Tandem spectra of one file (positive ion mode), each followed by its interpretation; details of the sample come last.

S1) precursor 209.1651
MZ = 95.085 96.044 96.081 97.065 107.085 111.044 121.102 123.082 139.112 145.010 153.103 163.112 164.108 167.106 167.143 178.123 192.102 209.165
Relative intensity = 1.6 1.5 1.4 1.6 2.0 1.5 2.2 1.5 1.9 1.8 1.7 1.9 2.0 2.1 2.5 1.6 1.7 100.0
ann = [C7H11+] [C5H6NO+] [C6H10N+] [C6H9O+] [C8H11+] - [C9H13+ (loss of C3H8N2O)] [C8H11O+ (loss of C4H10N2)] [C9H15O+ (loss of C3H6N2)] - [C8H13N2O+ (loss of C4H8)] [C11H15O+ (loss of CH6N2)] [C10H14NO+ (loss of C2H7N)] - [C11H19O+ (loss of CH2N2)] [C11H16NO+ (loss of CH5N)] - [C12H21N2O+ (precursor)]
Tentative composition C12H21N2O+. (p = 0.82). RT 209 s.

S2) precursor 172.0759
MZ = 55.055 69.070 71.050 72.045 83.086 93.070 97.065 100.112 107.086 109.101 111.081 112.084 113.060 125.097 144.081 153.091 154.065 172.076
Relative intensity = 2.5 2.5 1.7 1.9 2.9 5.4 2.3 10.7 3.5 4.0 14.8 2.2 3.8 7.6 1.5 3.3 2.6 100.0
Ion formula C11H10NO+; adduct and structure open. Another ion of the same compound would help confirm this. RT 211 s.

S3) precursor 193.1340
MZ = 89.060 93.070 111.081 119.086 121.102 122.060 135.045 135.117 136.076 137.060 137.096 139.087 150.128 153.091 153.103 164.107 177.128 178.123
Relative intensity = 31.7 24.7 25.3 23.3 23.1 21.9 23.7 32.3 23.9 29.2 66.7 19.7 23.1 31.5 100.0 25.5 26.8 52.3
ann = - [C7H9+] [C7H11O+ (loss of C4H6N2)] [C9H11+ (loss of C2H6N2O)] [C9H13+ (loss of C2H4N2O)] [C7H8NO+ (loss of C4H9N)] - [C10H15+ (loss of CH2N2O)] [C8H10NO+ (loss of C3H7N)] - [C9H13O+ (loss of C2H4N2)] [C7H11N2O+ (loss of C4H6)] [C10H16N+ (loss of HNCO)] - [C8H13N2O+ (loss of C3H4)] [C10H14NO+ (loss of CH3N)] - -
Tentative composition C11H17N2O+. This scan alone may not settle the call. (p = 0.73). RT 211 s.

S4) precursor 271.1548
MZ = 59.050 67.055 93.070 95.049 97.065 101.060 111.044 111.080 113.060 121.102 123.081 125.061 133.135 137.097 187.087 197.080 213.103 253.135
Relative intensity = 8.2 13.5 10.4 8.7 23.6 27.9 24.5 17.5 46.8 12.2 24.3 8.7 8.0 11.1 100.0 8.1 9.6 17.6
ann = [C3H7O+] [C5H7+] [C7H9+] [C6H7O+] [C6H9O+] [C5H9O2+] [C6H7O2+] [C7H11O+] [C6H9O2+] [C9H13+] [C8H11O+] [C7H9O2+] - [C9H13O+] - [C10H13O4+ (loss of C4H10O)] - -
C14H23O5+; most likely C14H22O5 as [M+H]+. No structure assigned. This scan alone may not settle the call. (p = 0.87). RT 214 s.

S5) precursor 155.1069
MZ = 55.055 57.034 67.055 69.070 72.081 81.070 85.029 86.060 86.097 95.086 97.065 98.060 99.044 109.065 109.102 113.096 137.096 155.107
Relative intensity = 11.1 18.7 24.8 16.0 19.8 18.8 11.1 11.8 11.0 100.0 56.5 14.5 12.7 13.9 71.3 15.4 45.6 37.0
Neutral losses: H2O to 137.096, C2H2O to 113.096, CH2O2 to 109.102, C2H4O2 to 95.086. By mass alone: 137.096 C9H13O+, 113.096 C7H13O+, 109.102 C8H13+, 109.065 C7H9O+, 99.044 C5H7O2+, 98.060 C5H8NO+, 97.065 C6H9O+, 95.086 C7H11+, 86.097 C5H12N+, 86.060 C4H8NO+, 85.029 C4H5O2+, 81.070 C6H9+, 69.070 C5H9+, 67.055 C5H7+, 57.034 C3H5O+, 55.055 C4H7+. RT 216 s.

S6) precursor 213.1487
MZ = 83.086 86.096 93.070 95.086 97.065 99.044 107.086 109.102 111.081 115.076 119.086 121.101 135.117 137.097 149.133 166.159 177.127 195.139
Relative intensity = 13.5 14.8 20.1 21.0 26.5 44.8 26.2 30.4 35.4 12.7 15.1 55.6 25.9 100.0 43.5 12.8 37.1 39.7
Neutral losses: H2O to 195.139, 2 H2O to 177.127, CH2O2 + H2O to 149.133. By mass alone: 149.133 C11H17+, 137.097 C9H13O+, 135.117 C10H15+, 121.101 C9H13+, 115.076 C6H11O2+, 111.081 C7H11O+, 109.102 C8H13+, 107.086 C8H11+, 99.044 C5H7O2+, 97.065 C6H9O+, 95.086 C7H11+, 93.070 C7H9+, 83.086 C6H11+. RT 217 s.

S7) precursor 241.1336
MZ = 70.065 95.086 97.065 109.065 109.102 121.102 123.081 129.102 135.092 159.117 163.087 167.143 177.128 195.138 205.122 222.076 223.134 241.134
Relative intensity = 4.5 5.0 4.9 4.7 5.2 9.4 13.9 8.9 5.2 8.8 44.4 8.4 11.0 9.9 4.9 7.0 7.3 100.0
ann = [C4H8N+] [C7H11+] [C6H9O+] [C7H9O+] [C8H13+] [C9H13+] [C8H11O+] - [C8H11N2+] [C12H15+ (loss of C3H2N2O)] [C9H11N2O+ (loss of C6H6)] - - - - - - [C15H17N2O+ (precursor)]
C15H17N2O+; most likely C15H16N2O as [M+H]+. No structure assigned. (p = 0.88). RT 217 s.

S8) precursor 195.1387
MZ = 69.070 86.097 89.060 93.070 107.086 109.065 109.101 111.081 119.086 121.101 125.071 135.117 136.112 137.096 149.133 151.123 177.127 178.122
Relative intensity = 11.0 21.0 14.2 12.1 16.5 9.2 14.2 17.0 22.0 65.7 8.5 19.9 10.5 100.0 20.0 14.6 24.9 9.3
Neutral losses: CH2O2 to 149.133, C2H4O2 to 135.117. By mass alone: 151.123 C9H15N2+, 149.133 C11H17+, 137.096 C9H13O+, 135.117 C10H15+, 125.071 C6H9N2O+, 121.101 C9H13+, 119.086 C9H11+, 111.081 C7H11O+, 109.101 C8H13+, 109.065 C7H9O+, 107.086 C8H11+, 93.070 C7H9+, 89.060 C4H9O2+, 86.097 C5H12N+, 69.070 C5H9+. RT 218 s.

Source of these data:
Organism or sample type: Homo sapiens
Mass spectrometer: Q Exactive
Study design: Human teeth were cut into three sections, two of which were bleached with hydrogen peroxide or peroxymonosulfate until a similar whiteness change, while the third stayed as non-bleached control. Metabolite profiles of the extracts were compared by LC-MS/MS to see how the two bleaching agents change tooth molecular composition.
Treatment: hydrogen peroxide bleaching
Material: tooth crown (enamel and dentin)
Method: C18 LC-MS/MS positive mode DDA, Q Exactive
Title: phase 3 300 human teeth samples
